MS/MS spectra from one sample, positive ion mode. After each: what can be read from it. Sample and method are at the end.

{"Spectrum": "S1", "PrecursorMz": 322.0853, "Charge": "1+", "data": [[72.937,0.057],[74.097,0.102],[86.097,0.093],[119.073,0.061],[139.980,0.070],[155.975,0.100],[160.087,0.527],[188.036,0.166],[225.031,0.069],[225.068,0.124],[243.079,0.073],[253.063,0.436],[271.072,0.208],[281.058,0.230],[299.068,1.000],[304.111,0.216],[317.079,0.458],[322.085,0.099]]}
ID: Reads as iron adduct ion (FeC13H20N3O3+). Confidence 0.69. RT 1.3 min.

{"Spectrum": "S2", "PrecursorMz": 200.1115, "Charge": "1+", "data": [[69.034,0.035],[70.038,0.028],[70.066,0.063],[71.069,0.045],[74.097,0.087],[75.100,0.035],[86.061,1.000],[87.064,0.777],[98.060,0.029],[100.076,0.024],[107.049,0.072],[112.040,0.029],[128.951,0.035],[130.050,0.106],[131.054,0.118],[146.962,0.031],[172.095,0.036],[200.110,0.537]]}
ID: Low-mass fragments fit 86.061 C4H8NO+. RT 1.4 min.

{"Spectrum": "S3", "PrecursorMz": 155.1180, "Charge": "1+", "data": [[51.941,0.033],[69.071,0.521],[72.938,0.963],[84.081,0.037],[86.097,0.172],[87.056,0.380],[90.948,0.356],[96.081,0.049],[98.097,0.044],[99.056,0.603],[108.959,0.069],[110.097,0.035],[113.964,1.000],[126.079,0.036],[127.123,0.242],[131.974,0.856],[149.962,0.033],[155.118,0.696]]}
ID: Composition C8H15N2O+; not identified further. A better scan would help confirm this. Much of the strong signal is not assigned to this ion. RT 1.4 min.

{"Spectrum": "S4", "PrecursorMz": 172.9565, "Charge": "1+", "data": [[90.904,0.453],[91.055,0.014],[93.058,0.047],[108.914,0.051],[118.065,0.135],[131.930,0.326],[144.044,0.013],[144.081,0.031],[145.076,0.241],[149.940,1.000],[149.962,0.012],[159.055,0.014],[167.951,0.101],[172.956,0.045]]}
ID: Likely inorganic or metal-containing ion. Confidence 0.80. RT 1.4 min.

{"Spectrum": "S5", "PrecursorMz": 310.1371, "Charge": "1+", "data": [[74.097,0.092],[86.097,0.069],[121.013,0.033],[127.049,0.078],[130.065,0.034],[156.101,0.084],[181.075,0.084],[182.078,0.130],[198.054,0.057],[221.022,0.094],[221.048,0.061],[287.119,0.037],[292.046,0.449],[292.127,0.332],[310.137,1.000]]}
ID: Ion C12H21N3NaO5+, likely [M+Na]+ of C12H21N3O5; structure open. A better scan would help confirm this. Confidence 0.80. RT 1.4 min.
Assigned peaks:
74.097 = C4H12N+
86.097 = C5H12N+
121.013 = C3H5O5+
130.065 = C9H8N+
156.101 = C8H14NO2+
292.127 = C12H19N3NaO4+
310.137 = C12H21N3NaO5+ (precursor)

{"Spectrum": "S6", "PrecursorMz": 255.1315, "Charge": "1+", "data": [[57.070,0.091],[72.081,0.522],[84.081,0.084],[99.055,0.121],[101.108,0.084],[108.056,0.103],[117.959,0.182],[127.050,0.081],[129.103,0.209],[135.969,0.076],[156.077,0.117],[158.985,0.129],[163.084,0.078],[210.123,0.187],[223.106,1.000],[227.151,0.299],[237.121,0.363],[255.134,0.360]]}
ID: Neutral losses: H2O to 237.121, CH4O to 223.106. Low-mass fragments fit 129.103 C6H13N2O+, 108.056 C5H6N3+, 101.108 C5H13N2+, 99.055 C4H7N2O+, 84.081 C5H10N+, 72.081 C4H10N+, 57.070 C4H9+. Ranked ion formulas (unconfirmed): C10H20N2NaO4+, score 0.19. RT 1.4 min.

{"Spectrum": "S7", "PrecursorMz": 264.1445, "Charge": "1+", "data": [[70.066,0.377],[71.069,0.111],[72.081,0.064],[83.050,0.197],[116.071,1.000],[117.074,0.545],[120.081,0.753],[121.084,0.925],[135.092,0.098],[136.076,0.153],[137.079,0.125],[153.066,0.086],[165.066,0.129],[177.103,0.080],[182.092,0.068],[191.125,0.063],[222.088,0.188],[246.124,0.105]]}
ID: Low-mass fragments fit 153.066 C7H9N2O2+, 135.092 C8H11N2+, 116.071 C5H10NO2+, 83.050 C5H7O+, 72.081 C4H10N+. RT 1.4 min.

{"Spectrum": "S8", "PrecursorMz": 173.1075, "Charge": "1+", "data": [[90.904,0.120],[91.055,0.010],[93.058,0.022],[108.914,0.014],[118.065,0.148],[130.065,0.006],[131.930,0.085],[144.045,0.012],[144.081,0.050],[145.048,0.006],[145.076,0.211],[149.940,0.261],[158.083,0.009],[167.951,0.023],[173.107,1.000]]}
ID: Composition C11H13N2+; not identified further. RT 1.5 min.

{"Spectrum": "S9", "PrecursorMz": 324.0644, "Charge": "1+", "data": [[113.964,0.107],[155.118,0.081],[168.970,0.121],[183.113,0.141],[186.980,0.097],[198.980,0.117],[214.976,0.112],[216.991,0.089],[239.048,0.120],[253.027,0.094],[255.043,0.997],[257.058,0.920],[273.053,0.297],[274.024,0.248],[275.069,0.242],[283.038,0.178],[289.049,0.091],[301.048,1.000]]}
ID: Reads as iron adduct ion (FeC12H18N3O4+). Confidence 0.79. RT 1.5 min.

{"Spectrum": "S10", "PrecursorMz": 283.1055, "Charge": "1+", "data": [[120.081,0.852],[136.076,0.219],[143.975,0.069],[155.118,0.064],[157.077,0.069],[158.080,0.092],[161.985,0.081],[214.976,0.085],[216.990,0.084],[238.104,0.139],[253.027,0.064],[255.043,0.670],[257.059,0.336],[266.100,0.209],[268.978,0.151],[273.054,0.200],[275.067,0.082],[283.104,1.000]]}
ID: Composition C14H16N2NaO3+; not identified further. Another ion of the same compound would help confirm this. RT 1.5 min.

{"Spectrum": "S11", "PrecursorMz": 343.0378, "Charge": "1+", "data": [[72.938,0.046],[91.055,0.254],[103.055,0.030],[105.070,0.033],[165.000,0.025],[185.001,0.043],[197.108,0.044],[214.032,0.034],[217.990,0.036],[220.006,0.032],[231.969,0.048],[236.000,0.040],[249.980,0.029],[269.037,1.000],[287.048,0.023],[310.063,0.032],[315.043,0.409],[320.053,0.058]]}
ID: Neutral losses: CO to 315.043, C2H2O3 to 269.037. Low-mass fragments fit 91.055 C7H7+. RT 1.5 min.

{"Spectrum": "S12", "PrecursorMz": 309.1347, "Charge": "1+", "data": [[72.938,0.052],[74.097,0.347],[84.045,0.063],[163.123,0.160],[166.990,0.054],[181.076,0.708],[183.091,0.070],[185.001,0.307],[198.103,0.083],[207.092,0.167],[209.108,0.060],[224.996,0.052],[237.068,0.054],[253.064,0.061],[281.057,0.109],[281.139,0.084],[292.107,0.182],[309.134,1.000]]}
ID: Ion C17H17N4O2+, likely [M+H]+ of C17H16N4O2; structure open. RT 1.5 min.

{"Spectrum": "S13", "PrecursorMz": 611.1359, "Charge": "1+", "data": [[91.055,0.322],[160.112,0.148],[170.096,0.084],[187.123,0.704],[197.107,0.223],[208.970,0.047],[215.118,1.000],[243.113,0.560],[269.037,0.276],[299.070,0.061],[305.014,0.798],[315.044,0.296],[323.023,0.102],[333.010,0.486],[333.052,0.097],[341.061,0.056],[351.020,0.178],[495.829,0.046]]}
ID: Low-mass fragments fit 170.096 C12H12N+, 160.112 C11H14N+, 91.055 C7H7+. RT 1.5 min.

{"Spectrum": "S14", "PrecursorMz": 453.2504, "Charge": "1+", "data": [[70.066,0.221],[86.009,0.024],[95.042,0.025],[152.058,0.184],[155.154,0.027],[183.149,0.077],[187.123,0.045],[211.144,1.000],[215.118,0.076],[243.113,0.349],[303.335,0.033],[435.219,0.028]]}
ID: Best ion formula, uncertain: C25H33N4O4+. Confidence 0.77. RT 1.5 min.
Assigned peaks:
70.066 = C4H8N+
152.058 = C7H8N2O2+•
183.149 = C10H19N2O+
187.123 = C12H15N2+
211.144 = C11H19N2O2+
215.118 = C13H15N2O+
243.113 = C14H15N2O2+

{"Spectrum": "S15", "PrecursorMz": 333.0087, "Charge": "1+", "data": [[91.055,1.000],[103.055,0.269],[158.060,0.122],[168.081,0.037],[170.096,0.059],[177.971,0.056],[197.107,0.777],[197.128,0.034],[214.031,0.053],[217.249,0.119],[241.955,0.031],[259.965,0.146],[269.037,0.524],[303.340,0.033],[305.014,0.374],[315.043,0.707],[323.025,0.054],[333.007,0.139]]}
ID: Neutral losses: CO to 305.014. Low-mass fragments fit 103.055 C8H7+, 91.055 C7H7+. RT 1.5 min.

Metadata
Organism or sample type: Bacillus subtilis
Run details: treatment: asulam
Data set: ChemProp2-Xenobiotic Metabolism
MassIVE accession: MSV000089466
